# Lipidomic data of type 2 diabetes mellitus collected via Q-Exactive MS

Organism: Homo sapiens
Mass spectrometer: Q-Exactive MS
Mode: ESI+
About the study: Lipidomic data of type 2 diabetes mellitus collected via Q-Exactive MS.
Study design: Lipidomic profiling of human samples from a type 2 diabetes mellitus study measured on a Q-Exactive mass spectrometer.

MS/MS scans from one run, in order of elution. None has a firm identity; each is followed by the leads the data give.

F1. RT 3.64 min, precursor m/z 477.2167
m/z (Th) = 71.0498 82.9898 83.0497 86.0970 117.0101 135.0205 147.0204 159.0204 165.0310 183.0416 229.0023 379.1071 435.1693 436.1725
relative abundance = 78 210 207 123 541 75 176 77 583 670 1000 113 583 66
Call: Low-mass fragments fit 86.0970 C5H12N+, 83.0497 C5H7O+, 71.0498 C4H7O+.

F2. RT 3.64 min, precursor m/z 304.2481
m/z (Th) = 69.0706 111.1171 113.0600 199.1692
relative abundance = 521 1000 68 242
ion = [C5H9+] [C8H15+] [C6H9O2+] [C12H23O2+]
Call: [M+NH4]+ of C16H30O4, probably 2,2,4-Trimethyl-1,3-pentadienol diisobutyrate, CC(C)C(=O)OCC(C)(C)C(OC(=O)C(C)C)C(C)C. Class: Carboxylic acids and derivatives.
Chance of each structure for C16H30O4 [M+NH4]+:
- 2,2,4-Trimethyl-1,3-pentadienol diisobutyrate, CC(C)C(=O)OCC(C)(C)C(OC(=O)C(C)C)C(C)C: 0.87
- (3-butanoyloxy-2,2,4-trimethylpentyl) butanoate, CCCC(=O)OCC(C)(C)C(OC(=O)CCC)C(C)C: 0.04
- not listed: 0.09

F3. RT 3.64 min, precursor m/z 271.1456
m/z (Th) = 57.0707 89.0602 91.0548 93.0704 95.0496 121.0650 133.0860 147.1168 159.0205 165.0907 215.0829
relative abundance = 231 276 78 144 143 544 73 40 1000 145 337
ion = [C4H9+] - [C7H7+] [C7H9+] - - - [C11H15+] [C6H8O3P+] - [C10H16O3P+ (C4H8 lost)]
Call: C14H24O3P+; most likely C14H23O3P as [M+H]+. No structure assigned.

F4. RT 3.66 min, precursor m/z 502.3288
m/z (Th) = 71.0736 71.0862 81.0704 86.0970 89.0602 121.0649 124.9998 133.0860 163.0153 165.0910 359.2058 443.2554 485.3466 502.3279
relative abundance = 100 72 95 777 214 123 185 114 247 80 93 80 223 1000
ion = - [C5H11+] [C6H9+] [C5H12N+] - [C8H9O+] [C2H6O4P+] - [C5H8O4P+] [C10H13O2+] - - - [precursor]
Call: Tentative composition C26H49NO6P+.

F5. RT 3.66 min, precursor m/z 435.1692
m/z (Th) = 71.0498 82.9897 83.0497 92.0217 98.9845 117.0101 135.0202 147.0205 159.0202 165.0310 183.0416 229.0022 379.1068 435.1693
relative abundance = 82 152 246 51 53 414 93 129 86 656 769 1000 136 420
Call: C19H33O7P2+; most likely C19H32O7P2 as [M+H]+. No structure assigned.

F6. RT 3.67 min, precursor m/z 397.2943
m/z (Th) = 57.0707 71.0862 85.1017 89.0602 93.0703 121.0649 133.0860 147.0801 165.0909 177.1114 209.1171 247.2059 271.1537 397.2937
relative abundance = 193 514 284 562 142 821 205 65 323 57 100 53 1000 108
ion = [C4H9+] [C5H11+] [C6H13+] - [C7H9+] [C8H9O+] - [C10H11O+] [C10H13O2+] - [C12H17O3+] [C17H27O+] - [precursor]
Call: Composition C23H41O5+; not identified further.

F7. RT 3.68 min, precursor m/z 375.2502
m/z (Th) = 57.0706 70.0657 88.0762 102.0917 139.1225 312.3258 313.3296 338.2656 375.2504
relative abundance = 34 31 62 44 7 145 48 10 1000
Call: Low-mass fragments fit 102.0917 C5H12NO+, 88.0762 C4H10NO+, 70.0657 C4H8N+.

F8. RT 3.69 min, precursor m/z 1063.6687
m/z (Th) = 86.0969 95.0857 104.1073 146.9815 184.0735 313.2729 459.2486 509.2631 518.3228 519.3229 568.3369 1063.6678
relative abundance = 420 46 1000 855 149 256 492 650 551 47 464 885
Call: Low-mass fragments fit 104.1073 C5H14NO+, 86.0969 C5H12N+.

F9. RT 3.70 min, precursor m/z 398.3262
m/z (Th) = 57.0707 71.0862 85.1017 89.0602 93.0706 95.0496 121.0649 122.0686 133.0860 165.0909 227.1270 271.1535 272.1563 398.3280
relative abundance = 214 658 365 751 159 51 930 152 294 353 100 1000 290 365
ion = [C4H9+] [C5H11+] [C6H13+] - [C7H9+] [C6H7O+] [C8H9O+] - - [C10H13O2+] - - - [precursor]
Call: C23H44NO4+; most likely C23H40O4 as [M+NH4]+. No structure assigned.

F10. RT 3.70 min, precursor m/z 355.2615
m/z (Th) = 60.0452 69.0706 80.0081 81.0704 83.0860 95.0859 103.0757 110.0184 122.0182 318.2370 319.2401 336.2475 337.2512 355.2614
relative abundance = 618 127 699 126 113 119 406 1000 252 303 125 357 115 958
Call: Low-mass fragments fit 103.0757 C5H11O2+, 95.0859 C7H11+, 83.0860 C6H11+, 81.0704 C6H9+, 69.0706 C5H9+.

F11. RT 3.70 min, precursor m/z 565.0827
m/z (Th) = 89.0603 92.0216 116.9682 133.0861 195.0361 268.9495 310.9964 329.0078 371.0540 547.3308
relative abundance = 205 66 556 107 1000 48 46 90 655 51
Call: Low-mass fragments fit 133.0861 C6H13O3+, 89.0603 C4H9O2+.

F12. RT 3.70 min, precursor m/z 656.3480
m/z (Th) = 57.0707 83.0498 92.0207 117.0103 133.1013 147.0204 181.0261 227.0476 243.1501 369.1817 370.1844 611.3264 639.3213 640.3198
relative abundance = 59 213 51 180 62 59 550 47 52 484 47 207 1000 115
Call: Low-mass fragments fit 133.1013 C10H13+, 83.0498 C5H7O+.

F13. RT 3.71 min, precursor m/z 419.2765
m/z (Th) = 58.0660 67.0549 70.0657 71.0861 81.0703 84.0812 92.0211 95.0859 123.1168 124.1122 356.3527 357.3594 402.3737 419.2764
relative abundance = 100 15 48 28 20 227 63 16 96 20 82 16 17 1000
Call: Low-mass fragments fit 124.1122 C8H14N+, 123.1168 C9H15+, 95.0859 C7H11+, 84.0812 C5H10N+, 81.0703 C6H9+, 71.0861 C5H11+, 70.0657 C4H8N+, 67.0549 C5H7+.

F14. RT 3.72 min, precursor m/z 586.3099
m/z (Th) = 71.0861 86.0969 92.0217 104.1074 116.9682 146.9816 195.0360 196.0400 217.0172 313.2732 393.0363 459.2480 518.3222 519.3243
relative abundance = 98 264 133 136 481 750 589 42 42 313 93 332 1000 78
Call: Low-mass fragments fit 104.1074 C5H14NO+, 86.0969 C5H12N+, 71.0861 C5H11+.

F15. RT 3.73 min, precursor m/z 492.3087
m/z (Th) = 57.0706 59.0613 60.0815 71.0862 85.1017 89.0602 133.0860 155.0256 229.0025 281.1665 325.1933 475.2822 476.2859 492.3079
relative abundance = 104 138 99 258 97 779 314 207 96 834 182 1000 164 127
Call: Low-mass fragments fit 133.0860 C6H13O3+, 89.0602 C4H9O2+, 85.1017 C6H13+, 71.0862 C5H11+.

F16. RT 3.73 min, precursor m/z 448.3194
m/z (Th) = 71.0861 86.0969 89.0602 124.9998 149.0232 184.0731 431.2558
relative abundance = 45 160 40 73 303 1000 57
ion = [C5H11+] [C5H12N+] - [C2H6O4P+] - [C5H15NO4P+] -
Call: Tentative composition C23H47NO5P+.

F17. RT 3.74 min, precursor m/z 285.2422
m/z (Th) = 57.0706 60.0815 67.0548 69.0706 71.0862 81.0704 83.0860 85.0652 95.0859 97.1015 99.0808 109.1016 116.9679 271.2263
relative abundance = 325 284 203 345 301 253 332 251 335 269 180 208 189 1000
ion = [C4H9+] - [C5H7+] [C5H9+] [C5H11+] [C6H9+] [C6H11+] [C5H9O+] [C7H11+] [C7H13+] [C6H11O+] [C8H13+] - -
Call: C17H33O3+; most likely C17H32O3 as [M+H]+. No structure assigned.
Chance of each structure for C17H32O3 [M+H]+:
- methyl 12-oxohexadecanoate, CCCCC(=O)CCCCCCCCCCC(=O)OC: 0.10
- methyl 11-oxohexadecanoate, CCCCCC(=O)CCCCCCCCCC(=O)OC: 0.03
- not listed: 0.87

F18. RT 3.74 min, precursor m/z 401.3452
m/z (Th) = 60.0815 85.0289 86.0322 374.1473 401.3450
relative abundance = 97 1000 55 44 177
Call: Tentative composition C23H46NO4+. The selected precursor is its M+1 isotope peak.

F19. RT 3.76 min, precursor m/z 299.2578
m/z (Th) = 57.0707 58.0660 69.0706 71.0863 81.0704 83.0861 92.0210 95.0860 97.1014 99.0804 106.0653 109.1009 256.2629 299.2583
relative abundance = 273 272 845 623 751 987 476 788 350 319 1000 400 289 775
ion = [C4H9+] - [C5H9+] [C5H11+] [C6H9+] [C6H11+] - [C7H11+] [C7H13+] [C6H11O+] - [C8H13+] - [precursor]
Call: Composition C18H35O3+; not identified further.
Chance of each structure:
- FA 18:1+1O, CCCCCCCCC1OC1CCCCCCCC(=O)O as [M+H]+: 0.25
- 9,10-Dihydroxystearic acid, CCCCCCCCC(O)C(O)CCCCCCCC(=O)O as [M+H-H2O]+: 0.05
- not listed: 0.70

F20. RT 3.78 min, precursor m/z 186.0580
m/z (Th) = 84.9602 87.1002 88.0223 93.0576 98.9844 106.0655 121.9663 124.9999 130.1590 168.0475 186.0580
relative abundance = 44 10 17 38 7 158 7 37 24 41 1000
ion = - - [C3H6NS+ (C5H6O2 lost)] [C6H7N+•] - [C7H8N+ (CH4O2S lost)] - - - [C8H10NOS+ (H2O lost)] [precursor]
Call: Tentative composition C8H12NO2S+.

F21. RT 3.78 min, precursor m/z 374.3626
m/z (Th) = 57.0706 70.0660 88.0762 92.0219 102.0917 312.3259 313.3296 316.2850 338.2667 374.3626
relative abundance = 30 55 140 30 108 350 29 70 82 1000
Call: Composition C22H48NO3+; not identified further.

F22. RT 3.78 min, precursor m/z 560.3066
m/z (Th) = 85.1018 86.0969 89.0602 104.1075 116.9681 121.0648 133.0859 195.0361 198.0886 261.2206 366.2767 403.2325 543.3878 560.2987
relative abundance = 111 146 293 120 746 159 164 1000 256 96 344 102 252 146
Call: Low-mass fragments fit 133.0859 C6H13O3+, 121.0648 C8H9O+, 104.1075 C5H14NO+, 89.0602 C4H9O2+, 86.0969 C5H12N+, 85.1018 C6H13+.

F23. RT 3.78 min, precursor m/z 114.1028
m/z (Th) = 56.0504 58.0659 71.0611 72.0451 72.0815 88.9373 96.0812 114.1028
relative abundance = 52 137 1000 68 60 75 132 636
ion = [C3H6N+ (C2H6N2 lost)] [C3H8N+ (C2H4N2 lost)] [C3H7N2+ (C2H5N lost)] - [C4H10N+ (CH2N2 lost)] - - [precursor]
Call: C5H12N3+; most likely C5H11N3 as [M+H]+. No structure assigned.

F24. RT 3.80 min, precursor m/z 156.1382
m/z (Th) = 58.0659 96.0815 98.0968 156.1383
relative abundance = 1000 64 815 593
ion = [C3H8N+ (C6H10O lost)] [C6H10N+ (C3H8O lost)] [C6H12N+ (C3H6O lost)] [precursor]
Call: [M+H]+ of C9H17NO; best candidate, uncertain: Triacetonamine, CC1(C)CC(=O)CC(C)(C)N1.
Chance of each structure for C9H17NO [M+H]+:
- Triacetonamine, CC1(C)CC(=O)CC(C)(C)N1: 0.66
- not listed: 0.34

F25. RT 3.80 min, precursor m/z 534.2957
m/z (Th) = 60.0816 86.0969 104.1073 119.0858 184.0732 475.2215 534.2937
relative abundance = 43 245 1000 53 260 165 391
ion = [C3H10N+] [C5H12N+] [C5H14NO+] [C9H11+] - - [precursor]
Call: Likely the lipid LPC 16:0 (C24H50NO7P, [M+K]+).

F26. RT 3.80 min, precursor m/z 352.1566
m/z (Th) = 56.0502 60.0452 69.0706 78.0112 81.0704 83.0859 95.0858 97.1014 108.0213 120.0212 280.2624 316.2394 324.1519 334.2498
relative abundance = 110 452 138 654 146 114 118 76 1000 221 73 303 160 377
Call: Low-mass fragments fit 97.1014 C7H13+, 95.0858 C7H11+, 83.0859 C6H11+, 81.0704 C6H9+.

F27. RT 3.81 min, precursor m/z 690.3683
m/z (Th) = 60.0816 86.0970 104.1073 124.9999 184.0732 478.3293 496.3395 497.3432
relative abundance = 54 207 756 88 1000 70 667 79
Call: Low-mass fragments fit 104.1073 C5H14NO+, 86.0970 C5H12N+.

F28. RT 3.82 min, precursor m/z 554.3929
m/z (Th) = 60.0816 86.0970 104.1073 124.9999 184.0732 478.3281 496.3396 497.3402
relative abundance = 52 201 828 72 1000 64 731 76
ion = [C3H10N+] [C5H12N+] [C5H14NO+] [C2H6O4P+] [C5H15NO4P+] - - -
Call: C26H57N3O7P+; most likely C26H53N2O7P as [M+NH4]+. No structure assigned.

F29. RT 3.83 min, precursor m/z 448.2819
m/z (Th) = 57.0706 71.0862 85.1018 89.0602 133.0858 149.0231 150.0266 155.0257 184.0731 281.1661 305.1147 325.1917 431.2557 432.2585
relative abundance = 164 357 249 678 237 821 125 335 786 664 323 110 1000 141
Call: Neutral losses: NH3 to 431.2557. Low-mass fragments fit 89.0602 C4H9O2+, 85.1018 C6H13+, 71.0862 C5H11+.
